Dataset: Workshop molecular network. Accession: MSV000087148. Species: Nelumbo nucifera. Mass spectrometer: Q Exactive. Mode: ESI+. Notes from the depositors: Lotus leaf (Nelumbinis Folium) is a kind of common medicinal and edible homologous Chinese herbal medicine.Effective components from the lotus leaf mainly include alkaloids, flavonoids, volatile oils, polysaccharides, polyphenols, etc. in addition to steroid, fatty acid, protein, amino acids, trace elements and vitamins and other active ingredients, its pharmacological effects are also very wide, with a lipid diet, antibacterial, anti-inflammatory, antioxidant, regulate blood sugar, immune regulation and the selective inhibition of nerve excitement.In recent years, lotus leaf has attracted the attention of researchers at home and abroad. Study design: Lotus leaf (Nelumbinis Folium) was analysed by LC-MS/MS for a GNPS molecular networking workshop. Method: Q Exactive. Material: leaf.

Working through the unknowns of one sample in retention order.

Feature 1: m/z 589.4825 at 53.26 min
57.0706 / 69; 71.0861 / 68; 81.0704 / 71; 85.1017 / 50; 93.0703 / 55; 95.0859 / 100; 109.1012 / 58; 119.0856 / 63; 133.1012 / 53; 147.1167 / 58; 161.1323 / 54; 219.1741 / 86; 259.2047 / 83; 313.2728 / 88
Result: Likely formula C37H64O5 ([M+H]+, ion C37H65O5+). Confidence 0.89.
Fragment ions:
- 57.0706 C4H9+
- 71.0861 C5H11+
- 81.0704 C6H9+
- 85.1017 C6H13+
- 93.0703 C7H9+
- 95.0859 C7H11+
- 109.1012 C8H13+
- 119.0856 C9H11+
- 133.1012 C10H13+
- 147.1167 C11H15+
- 161.1323 C12H17+
- 219.1741 C15H23O+

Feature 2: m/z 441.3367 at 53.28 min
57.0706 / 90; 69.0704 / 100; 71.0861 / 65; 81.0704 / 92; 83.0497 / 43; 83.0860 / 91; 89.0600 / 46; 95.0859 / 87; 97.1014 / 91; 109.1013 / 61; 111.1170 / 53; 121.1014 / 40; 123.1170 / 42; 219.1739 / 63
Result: Low-mass fragments fit 123.1170 C9H15+, 121.1014 C9H13+, 111.1170 C8H15+, 109.1013 C8H13+, 97.1014 C7H13+, 95.0859 C7H11+, 89.0600 C4H9O2+, 83.0860 C6H11+, 83.0497 C5H7O+, 81.0704 C6H9+, 71.0861 C5H11+. Commonly read as 89.0600 (polyethylene glycol unit), though other structures fit.

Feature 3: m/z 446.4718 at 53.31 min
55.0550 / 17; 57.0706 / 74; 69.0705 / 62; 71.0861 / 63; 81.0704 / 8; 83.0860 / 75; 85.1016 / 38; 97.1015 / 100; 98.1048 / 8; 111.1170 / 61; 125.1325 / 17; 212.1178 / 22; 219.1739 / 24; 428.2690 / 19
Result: Best ion formula, uncertain: C31H60N+. Confidence 0.82.
Fragment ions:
- 55.0550 C4H7+
- 57.0706 C4H9+
- 69.0705 C5H9+
- 71.0861 C5H11+
- 81.0704 C6H9+
- 83.0860 C6H11+
- 85.1016 C6H13+
- 97.1015 C7H13+
- 111.1170 C8H15+
- 125.1325 C9H17+

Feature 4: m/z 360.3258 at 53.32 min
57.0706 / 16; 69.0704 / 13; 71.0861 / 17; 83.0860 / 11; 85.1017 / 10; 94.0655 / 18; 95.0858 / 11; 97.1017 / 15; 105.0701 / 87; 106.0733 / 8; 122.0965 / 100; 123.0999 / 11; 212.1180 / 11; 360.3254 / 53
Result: Ranked ion formulas (unconfirmed): C24H42NO+ (70% of fragment height). The first would be C24H41NO as [M+H]+. Assuming C24H42NO+: peaks explained: 122.0965 C8H12N+, 105.0701 C8H9+, 97.1017 C7H13+, 95.0858 C7H11+, 94.0655 C6H8N+, 85.1017 C6H13+, 83.0860 C6H11+, 71.0861 C5H11+, 69.0704 C5H9+, 57.0706 C4H9+.

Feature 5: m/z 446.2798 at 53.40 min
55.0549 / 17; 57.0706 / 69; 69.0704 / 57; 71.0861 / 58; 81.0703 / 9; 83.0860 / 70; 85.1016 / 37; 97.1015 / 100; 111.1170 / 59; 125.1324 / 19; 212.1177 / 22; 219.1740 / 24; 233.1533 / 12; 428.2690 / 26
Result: Losses from the precursor: H2O to 428.2690. Low-mass fragments fit 125.1324 C9H17+, 111.1170 C8H15+, 97.1015 C7H13+, 85.1016 C6H13+, 83.0860 C6H11+, 81.0703 C6H9+, 71.0861 C5H11+.

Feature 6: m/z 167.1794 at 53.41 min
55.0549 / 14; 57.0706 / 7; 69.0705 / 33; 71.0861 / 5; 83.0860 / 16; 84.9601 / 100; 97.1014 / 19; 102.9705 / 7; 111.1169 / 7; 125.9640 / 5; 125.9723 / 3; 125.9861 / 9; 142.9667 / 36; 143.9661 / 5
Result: Ion formula C12H23+; adduct and structure open. Some main peaks are unassigned, so the spectrum may be mixed.

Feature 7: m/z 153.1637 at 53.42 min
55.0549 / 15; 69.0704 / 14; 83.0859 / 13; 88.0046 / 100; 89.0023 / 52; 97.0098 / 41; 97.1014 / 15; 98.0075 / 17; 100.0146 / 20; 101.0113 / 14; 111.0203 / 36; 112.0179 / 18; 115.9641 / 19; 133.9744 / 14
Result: Best ion formula, uncertain: C11H21+. Some main peaks are unassigned, so the spectrum may be mixed.

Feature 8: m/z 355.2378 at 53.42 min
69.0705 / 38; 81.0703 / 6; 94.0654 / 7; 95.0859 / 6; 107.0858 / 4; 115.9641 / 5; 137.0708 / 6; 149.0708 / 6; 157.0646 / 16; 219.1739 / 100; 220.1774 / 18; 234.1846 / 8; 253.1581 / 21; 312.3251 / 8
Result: Best ion formula, uncertain: C22H31N2O2+. The call may need more than this one scan. Confidence 0.65.
Fragment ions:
- 69.0705 C5H9+
- 81.0703 C6H9+
- 94.0654 C6H8N+
- 95.0859 C7H11+
- 107.0858 C8H11+
- 137.0708 C7H9N2O+
- 149.0708 C8H9N2O+
- 157.0646 C11H9O+
- 219.1739 C15H23O+
- 234.1846 C15H24NO+
- 253.1581 C18H21O+
Possible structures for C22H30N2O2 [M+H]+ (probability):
- 0.20 1-[(3,5-ditert-butyl-4-hydroxyphenyl)methyl]-3-phenylurea, CC(C)(C)c1cc(CNC(=O)Nc2ccccc2)cc(C(C)(C)C)c1O
- 0.80 other

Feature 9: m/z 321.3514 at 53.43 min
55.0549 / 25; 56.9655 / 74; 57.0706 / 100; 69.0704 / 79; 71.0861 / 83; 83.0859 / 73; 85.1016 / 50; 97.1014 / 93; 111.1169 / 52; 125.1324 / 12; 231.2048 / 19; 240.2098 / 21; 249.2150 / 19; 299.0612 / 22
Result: Best ion formula, uncertain: C23H45+. Confidence 0.59.
Fragment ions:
- 55.0549 C4H7+
- 57.0706 C4H9+
- 69.0704 C5H9+
- 71.0861 C5H11+
- 83.0859 C6H11+
- 85.1016 C6H13+
- 97.1014 C7H13+
- 111.1169 C8H15+
- 125.1324 C9H17+

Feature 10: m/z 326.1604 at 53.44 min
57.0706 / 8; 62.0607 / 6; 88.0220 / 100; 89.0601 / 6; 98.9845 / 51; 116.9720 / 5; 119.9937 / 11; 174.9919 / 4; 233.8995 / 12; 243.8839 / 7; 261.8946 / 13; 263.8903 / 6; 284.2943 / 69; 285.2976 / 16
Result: Tentatively CN(C)C(=S)Sc1cc(C(C)(C)C)c(O)c(C(C)(C)C)c1 or a related isomer (C17H27NOS2, [M+H]+). Some main peaks are unassigned, so the spectrum may be mixed.

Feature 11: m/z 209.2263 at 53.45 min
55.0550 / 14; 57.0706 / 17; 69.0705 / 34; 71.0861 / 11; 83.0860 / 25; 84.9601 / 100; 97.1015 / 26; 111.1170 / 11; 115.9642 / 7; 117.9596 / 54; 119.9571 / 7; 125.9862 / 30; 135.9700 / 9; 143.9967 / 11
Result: Best ion formula, uncertain: C15H29+. Some main peaks are unassigned, so the spectrum may be mixed.

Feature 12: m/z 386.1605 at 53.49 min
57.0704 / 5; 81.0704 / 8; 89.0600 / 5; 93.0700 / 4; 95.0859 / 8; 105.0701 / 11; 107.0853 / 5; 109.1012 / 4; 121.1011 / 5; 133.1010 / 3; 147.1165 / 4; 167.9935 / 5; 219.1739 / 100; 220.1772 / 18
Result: Best ion formula, uncertain: C22H28NOS2+. Likely class: Benzothiazoles. Confidence 0.78.
Fragment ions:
- 57.0704 C4H9+
- 81.0704 C6H9+
- 93.0700 C7H9+
- 95.0859 C7H11+
- 105.0701 C8H9+
- 107.0853 C8H11+
- 109.1012 C8H13+
- 121.1011 C9H13+
- 167.9935 C7H6NS2+
- 219.1739 C15H23O+

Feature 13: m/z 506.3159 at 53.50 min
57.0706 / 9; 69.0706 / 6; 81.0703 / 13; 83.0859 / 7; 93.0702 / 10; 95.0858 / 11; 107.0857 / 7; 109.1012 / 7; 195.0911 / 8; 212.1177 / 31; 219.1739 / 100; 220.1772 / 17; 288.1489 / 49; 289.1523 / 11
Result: Low-mass fragments fit 109.1012 C8H13+, 107.0857 C8H11+, 95.0858 C7H11+, 93.0702 C7H9+, 83.0859 C6H11+, 81.0703 C6H9+.

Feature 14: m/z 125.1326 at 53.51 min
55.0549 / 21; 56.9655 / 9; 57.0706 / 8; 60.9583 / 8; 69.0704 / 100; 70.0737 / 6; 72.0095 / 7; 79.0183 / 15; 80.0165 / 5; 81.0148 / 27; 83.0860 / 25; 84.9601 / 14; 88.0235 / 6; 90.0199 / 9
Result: Best ion formula, uncertain: C9H17+. The call may need more than this one scan. Confidence 0.76.
Fragment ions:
- 55.0549 C4H7+ (C5H10 lost)
- 57.0706 C4H9+ (C5H8 lost)
- 69.0704 C5H9+ (C4H8 lost)
- 83.0860 C6H11+ (C3H6 lost)

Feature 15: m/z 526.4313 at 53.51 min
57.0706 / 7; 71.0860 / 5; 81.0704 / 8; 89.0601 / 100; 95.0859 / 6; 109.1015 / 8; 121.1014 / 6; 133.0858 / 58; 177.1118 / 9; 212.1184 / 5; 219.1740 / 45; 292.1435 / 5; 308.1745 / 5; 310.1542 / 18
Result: Likely formula C27H56O8 ([M+NH4]+, ion C27H60NO8+). This scan alone may not settle the call. Confidence 0.92.
Fragment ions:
- 57.0706 C4H9+
- 71.0860 C5H11+
- 81.0704 C6H9+
- 95.0859 C7H11+
- 109.1015 C8H13+
- 121.1014 C9H13+
- 219.1740 C15H23O+
Possible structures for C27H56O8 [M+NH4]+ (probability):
- 0.17 CCCCCCCCCCCCCOCCOCCOCCOCCOCCOCCOCCO
- 0.09 CCCCCCCCCCCC(C)OCCOCCOCCOCCOCCOCCOCCO (in silico)
- 0.74 other

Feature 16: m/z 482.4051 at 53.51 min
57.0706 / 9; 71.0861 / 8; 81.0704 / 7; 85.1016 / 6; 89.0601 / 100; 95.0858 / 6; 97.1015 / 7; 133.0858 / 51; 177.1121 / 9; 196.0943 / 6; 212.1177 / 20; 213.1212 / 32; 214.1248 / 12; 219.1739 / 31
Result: Likely formula C25H52O7 ([M+NH4]+, ion C25H56NO7+). Likely class: Organooxygen compounds. This scan alone may not settle the call. Confidence 0.84.
Fragment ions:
- 57.0706 C4H9+
- 71.0861 C5H11+
- 81.0704 C6H9+
- 85.1016 C6H13+
- 95.0858 C7H11+
- 97.1015 C7H13+
- 219.1739 C15H23O+
Possible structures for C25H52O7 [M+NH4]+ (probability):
- 0.22 CCCCCCCCCCCCCOCCOCCOCCOCCOCCOCCO
- 0.06 CCCCCCCCCCCC(C)OCCOCCOCCOCCOCCOCCO (in silico)
- 0.72 other

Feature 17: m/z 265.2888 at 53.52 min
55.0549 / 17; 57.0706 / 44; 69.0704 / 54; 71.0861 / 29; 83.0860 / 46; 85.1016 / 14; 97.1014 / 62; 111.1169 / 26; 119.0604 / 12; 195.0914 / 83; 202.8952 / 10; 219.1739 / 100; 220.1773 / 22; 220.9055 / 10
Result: Low-mass fragments fit 111.1169 C8H15+, 97.1014 C7H13+, 85.1016 C6H13+, 83.0860 C6H11+, 71.0861 C5H11+.

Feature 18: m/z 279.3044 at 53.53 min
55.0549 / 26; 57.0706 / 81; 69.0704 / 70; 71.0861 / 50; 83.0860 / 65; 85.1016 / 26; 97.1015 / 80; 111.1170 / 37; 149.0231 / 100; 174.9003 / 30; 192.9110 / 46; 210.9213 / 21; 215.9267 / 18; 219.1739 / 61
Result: Ion formula C20H39+; adduct and structure open. Confidence 1.00.
Fragment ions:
- 55.0549 C4H7+
- 57.0706 C4H9+
- 69.0704 C5H9+
- 71.0861 C5H11+
- 83.0860 C6H11+
- 85.1016 C6H13+
- 97.1015 C7H13+
- 111.1170 C8H15+

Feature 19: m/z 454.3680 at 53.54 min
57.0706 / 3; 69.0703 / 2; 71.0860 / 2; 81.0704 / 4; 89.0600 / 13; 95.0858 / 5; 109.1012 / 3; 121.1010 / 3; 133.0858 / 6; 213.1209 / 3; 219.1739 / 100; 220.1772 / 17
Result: Best ion formula, uncertain: C30H48NO2+. Confidence 0.51.
Fragment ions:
- 95.0858 C7H11+
- 219.1739 C15H23O+

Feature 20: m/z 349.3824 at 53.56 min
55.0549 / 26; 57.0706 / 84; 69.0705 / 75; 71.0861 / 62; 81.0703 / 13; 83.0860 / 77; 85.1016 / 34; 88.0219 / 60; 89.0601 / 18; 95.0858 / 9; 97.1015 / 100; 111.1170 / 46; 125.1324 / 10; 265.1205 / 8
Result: Best ion formula, uncertain: C25H49+. Confidence 0.59.
Fragment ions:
- 55.0549 C4H7+
- 57.0706 C4H9+
- 69.0705 C5H9+
- 71.0861 C5H11+
- 81.0703 C6H9+
- 83.0860 C6H11+
- 85.1016 C6H13+
- 95.0858 C7H11+
- 97.1015 C7H13+
- 111.1170 C8H15+
- 125.1324 C9H17+

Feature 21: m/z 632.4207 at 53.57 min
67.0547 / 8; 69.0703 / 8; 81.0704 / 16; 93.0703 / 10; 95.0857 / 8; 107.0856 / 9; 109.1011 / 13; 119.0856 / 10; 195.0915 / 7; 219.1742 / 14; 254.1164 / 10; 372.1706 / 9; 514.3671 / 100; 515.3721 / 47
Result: Low-mass fragments fit 119.0856 C9H11+, 109.1011 C8H13+, 107.0856 C8H11+, 95.0857 C7H11+, 93.0703 C7H9+, 81.0704 C6H9+, 69.0703 C5H9+, 67.0547 C5H7+.

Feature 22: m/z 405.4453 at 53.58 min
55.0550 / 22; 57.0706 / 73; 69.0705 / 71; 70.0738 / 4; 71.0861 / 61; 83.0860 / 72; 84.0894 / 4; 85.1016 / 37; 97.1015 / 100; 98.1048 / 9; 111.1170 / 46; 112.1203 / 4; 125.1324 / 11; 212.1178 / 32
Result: Best ion formula, uncertain: C29H57+. This ion alone may not settle the call. Confidence 0.74.
Fragment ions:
- 55.0550 C4H7+
- 57.0706 C4H9+
- 69.0705 C5H9+
- 71.0861 C5H11+
- 83.0860 C6H11+
- 85.1016 C6H13+
- 97.1015 C7H13+
- 111.1170 C8H15+
- 125.1324 C9H17+

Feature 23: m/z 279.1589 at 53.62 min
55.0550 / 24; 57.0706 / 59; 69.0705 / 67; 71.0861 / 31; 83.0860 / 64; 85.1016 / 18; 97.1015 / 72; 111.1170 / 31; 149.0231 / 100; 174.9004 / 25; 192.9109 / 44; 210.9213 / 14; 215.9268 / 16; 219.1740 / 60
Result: Likely formula C16H22O4 ([M+H]+, ion C16H23O4+). Confidence 0.78.
Fragment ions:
- 55.0550 C4H7+
- 57.0706 C4H9+
- 69.0705 C5H9+
- 71.0861 C5H11+
- 83.0860 C6H11+
- 85.1016 C6H13+
- 97.1015 C7H13+
- 111.1170 C8H15+
- 149.0231 C8H5O3+

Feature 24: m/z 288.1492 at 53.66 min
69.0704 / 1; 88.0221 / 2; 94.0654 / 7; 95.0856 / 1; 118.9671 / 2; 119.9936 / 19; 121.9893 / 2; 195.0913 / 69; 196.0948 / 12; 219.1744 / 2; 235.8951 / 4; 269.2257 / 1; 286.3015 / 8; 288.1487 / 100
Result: Tentatively Triphenylguanidine, c1ccc(N=C(Nc2ccccc2)Nc2ccccc2)cc1 or a related isomer (C19H17N3, [M+H]+). Likely class: Benzene and substituted derivatives. Confidence 0.56.
Fragment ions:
- 94.0654 C6H8N+
- 195.0913 C13H11N2+ (C6H7N lost)
- 288.1487 precursor
Possible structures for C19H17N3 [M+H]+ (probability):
- 0.47 Triphenylguanidine, c1ccc(N=C(Nc2ccccc2)Nc2ccccc2)cc1
- 0.03 C.I. Basic Red 9, N=C1C=CC(=C(c2ccc(N)cc2)c2ccc(N)cc2)C=C1
- 0.50 other

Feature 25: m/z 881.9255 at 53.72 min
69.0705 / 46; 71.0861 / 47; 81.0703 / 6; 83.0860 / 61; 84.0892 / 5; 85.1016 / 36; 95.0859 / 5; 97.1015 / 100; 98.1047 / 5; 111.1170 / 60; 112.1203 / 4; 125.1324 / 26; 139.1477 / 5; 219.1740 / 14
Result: Low-mass fragments fit 125.1324 C9H17+, 111.1170 C8H15+, 97.1015 C7H13+, 95.0859 C7H11+, 85.1016 C6H13+, 83.0860 C6H11+, 81.0703 C6H9+.

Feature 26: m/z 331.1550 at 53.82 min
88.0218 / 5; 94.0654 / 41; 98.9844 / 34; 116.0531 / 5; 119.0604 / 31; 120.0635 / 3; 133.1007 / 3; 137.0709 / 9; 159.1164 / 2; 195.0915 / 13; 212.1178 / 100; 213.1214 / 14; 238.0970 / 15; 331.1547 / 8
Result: Best ion formula, uncertain: C20H19N4O+. Confidence 0.69.
Fragment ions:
- 94.0654 C6H8N+
- 119.0604 C7H7N2+
- 137.0709 C7H9N2O+
- 195.0915 C13H11N2+
- 212.1178 C13H14N3+
- 238.0970 C14H12N3O+ (C6H7N lost)
- 331.1547 precursor
Possible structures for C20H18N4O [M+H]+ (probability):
- 0.34 1-(N,N'-diphenylcarbamimidoyl)-3-phenylurea, O=C(NC(=Nc1ccccc1)Nc1ccccc1)Nc1ccccc1
- 0.66 other

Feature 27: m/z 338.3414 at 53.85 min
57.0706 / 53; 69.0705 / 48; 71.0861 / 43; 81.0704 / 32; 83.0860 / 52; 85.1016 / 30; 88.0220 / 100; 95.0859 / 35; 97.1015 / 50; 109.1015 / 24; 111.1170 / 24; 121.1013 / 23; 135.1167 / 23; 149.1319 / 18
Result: Ion formula C22H44NO+; adduct and structure open. Confidence 1.00.
Fragment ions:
- 57.0706 C4H9+
- 69.0705 C5H9+
- 71.0861 C5H11+
- 81.0704 C6H9+
- 83.0860 C6H11+
- 85.1016 C6H13+
- 95.0859 C7H11+
- 97.1015 C7H13+
- 109.1015 C8H13+
- 111.1170 C8H15+
- 121.1013 C9H13+
- 135.1167 C10H15+
- 149.1319 C11H17+

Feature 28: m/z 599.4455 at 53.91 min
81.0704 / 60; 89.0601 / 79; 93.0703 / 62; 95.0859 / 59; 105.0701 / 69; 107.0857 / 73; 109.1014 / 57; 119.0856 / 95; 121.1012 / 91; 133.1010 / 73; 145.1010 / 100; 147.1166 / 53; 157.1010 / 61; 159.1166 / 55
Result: Low-mass fragments fit 159.1166 C12H15+, 157.1010 C12H13+, 147.1166 C11H15+, 145.1010 C11H13+, 133.1010 C10H13+, 121.1012 C9H13+, 119.0856 C9H11+, 109.1014 C8H13+, 107.0857 C8H11+, 105.0701 C8H9+, 95.0859 C7H11+, 93.0703 C7H9+, 89.0601 C4H9O2+, 81.0704 C6H9+. Commonly read as 89.0601 (polyethylene glycol unit), though other structures fit.

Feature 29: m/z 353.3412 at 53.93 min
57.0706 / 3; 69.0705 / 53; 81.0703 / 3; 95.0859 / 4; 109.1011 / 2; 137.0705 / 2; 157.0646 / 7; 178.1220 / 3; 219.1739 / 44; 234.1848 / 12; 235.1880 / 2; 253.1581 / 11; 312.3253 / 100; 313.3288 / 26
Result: Best ion formula, uncertain: C23H45O2+. Some main peaks are unassigned, so the spectrum may be mixed.
